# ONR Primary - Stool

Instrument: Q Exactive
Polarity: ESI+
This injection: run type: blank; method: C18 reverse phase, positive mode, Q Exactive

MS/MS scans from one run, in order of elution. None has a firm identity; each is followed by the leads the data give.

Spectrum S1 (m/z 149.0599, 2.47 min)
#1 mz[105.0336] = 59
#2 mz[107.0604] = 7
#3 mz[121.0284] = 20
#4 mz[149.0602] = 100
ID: C9H9O2+; most likely C9H8O2 as [M+H]+. No structure assigned.
Chance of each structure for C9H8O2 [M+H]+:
  Vinyl benzoate, C=COC(=O)c1ccccc1 (37%)
  something else (63%)
Peaks:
  149.0602 C9H9O2+ precursor
  121.0284 C7H5O2+
  105.0336 C7H5O+

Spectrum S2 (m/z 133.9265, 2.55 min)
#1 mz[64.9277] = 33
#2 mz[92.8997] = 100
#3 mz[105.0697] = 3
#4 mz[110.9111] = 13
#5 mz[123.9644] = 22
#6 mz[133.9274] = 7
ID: Reads as inorganic or metal-containing ion.

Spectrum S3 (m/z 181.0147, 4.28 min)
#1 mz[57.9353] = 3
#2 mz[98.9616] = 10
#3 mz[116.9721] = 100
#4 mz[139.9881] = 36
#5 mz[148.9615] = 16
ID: Reads as inorganic or metal-containing ion.

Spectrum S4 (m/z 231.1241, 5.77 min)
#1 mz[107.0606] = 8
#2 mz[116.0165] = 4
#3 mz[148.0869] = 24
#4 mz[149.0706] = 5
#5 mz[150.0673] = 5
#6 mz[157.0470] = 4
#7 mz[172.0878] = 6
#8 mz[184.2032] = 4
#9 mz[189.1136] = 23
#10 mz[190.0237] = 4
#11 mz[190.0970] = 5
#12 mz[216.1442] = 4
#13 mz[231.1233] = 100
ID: C12H15N4O+; most likely C12H14N4O as [M+H]+. No structure assigned.
Peaks:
  231.1233 C12H15N4O+ precursor
  190.0970 C10H12N3O+
  189.1136 C10H13N4+
  172.0878 C10H10N3+
  149.0706 C8H9N2O+
  148.0869 C8H10N3+
  107.0606 C6H7N2+

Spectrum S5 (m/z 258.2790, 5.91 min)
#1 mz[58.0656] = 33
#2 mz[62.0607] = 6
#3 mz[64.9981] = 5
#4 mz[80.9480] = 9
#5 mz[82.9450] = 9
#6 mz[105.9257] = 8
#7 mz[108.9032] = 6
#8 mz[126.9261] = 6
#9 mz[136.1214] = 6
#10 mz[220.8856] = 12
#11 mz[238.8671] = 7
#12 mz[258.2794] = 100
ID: Best ion formula, uncertain: C16H36NO+.

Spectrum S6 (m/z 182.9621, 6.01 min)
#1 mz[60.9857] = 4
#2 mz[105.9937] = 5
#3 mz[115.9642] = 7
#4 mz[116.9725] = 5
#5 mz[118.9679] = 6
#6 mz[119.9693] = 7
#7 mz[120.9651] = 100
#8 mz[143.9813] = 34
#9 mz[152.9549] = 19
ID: Reads as inorganic or metal-containing ion.

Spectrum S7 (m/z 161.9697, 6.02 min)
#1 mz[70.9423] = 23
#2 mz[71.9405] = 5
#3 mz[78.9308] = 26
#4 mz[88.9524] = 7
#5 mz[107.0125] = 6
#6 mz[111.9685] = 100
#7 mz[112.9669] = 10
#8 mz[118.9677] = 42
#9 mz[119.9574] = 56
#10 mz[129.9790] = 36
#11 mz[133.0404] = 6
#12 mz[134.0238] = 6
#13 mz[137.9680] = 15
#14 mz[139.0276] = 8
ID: Reads as inorganic or metal-containing ion.

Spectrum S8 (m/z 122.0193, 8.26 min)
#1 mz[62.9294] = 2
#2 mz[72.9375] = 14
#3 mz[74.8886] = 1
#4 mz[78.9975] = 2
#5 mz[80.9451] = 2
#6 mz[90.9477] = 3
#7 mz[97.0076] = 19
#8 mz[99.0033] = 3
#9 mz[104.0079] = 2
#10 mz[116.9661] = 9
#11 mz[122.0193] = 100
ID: Reads as inorganic or metal-containing ion. This scan alone may not settle the call.

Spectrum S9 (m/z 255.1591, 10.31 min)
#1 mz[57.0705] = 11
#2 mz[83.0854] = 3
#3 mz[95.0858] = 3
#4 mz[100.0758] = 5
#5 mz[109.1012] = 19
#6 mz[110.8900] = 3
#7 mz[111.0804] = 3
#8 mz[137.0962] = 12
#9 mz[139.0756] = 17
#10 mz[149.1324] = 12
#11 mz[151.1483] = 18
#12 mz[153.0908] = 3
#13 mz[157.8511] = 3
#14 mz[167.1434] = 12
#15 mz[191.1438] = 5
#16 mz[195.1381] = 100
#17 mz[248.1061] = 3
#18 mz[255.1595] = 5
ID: C14H23O4+; most likely C14H22O4 as [M+H]+. No structure assigned.
Peaks:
  255.1595 C14H23O4+ precursor
  195.1381 C12H19O2+
  191.1438 C13H19O+
  167.1434 C11H19O+
  151.1483 C11H19+
  149.1324 C11H17+
  139.0756 C8H11O2+
  137.0962 C9H13O+
  109.1012 C8H13+
  57.0705 C4H9+

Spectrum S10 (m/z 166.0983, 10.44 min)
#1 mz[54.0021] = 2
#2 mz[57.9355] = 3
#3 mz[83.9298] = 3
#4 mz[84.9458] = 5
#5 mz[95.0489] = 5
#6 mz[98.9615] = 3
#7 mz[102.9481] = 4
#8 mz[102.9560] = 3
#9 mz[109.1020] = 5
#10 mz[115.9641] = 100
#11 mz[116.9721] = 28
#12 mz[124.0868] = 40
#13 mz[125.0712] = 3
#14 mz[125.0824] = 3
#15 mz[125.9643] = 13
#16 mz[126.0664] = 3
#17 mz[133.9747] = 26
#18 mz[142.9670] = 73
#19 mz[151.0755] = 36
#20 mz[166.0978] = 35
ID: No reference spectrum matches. No formula scored well. Neutral losses: C2H2O to 124.0868.

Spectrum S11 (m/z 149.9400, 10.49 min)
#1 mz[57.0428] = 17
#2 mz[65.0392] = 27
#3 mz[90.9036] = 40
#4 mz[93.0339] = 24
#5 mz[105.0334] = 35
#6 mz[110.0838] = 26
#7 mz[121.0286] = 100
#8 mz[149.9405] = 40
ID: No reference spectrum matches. No formula scored well.

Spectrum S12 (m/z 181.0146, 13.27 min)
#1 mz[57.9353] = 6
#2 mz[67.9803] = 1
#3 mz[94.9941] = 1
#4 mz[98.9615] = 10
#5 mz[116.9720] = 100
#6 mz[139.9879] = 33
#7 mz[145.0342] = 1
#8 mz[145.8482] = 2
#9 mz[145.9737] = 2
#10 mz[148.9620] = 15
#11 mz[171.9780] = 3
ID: Reads as inorganic or metal-containing ion.

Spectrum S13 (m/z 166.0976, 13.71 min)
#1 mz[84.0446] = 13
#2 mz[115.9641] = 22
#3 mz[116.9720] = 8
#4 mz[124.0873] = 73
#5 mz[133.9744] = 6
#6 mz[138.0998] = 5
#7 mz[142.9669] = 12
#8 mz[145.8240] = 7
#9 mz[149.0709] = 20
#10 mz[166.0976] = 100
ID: C8H12N3O+; most likely C8H11N3O as [M+H]+. No structure assigned.
Chance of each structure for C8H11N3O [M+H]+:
  N-(2,5-dimethylpyrimidin-4-yl)acetamide, CC(=O)Nc1nc(C)ncc1C (in silico) (8%)
  N-(4,6-dimethylpyrimidin-2-yl)acetamide, CC(=O)Nc1nc(C)cc(C)n1 (4%)
  something else (88%)
Peaks:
  166.0976 C8H12N3O+ precursor
  149.0709 C8H9N2O+
  124.0873 C6H10N3+
  84.0446 C4H6NO+

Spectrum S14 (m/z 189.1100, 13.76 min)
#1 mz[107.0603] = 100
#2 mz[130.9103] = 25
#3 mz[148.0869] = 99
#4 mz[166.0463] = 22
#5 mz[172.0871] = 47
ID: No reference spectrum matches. No formula scored well.

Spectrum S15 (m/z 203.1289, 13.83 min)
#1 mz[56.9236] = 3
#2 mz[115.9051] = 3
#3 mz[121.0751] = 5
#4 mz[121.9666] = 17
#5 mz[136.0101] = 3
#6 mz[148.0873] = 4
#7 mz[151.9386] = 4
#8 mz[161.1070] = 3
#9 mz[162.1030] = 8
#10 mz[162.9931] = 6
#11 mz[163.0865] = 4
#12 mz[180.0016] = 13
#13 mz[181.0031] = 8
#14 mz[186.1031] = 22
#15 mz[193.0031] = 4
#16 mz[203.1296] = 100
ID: Best ion formula, uncertain: C11H15N4+. This scan alone may not settle the call.

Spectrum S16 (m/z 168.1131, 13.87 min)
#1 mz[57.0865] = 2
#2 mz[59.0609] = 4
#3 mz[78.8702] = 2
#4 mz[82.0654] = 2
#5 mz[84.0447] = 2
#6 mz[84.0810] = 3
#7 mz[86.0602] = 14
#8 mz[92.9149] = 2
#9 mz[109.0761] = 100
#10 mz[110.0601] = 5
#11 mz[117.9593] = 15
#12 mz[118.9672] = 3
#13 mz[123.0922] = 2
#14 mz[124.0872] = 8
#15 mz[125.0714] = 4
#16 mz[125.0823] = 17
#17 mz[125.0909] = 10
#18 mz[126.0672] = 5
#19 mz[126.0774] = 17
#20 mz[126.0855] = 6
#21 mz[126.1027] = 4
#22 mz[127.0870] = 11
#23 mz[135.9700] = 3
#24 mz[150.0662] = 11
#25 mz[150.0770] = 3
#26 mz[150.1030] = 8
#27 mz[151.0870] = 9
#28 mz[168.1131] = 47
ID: C8H14N3O+; most likely C8H13N3O as [M+H]+. No structure assigned.
Peaks:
  168.1131 C8H14N3O+ precursor
  151.0870 C8H11N2O+
  150.1030 C8H12N3+
  127.0870 C6H11N2O+
  126.0672 C5H8N3O+
  124.0872 C6H10N3+
  110.0601 C6H8NO+
  109.0761 C6H9N2+
  86.0602 C4H8NO+
  59.0609 C2H7N2+
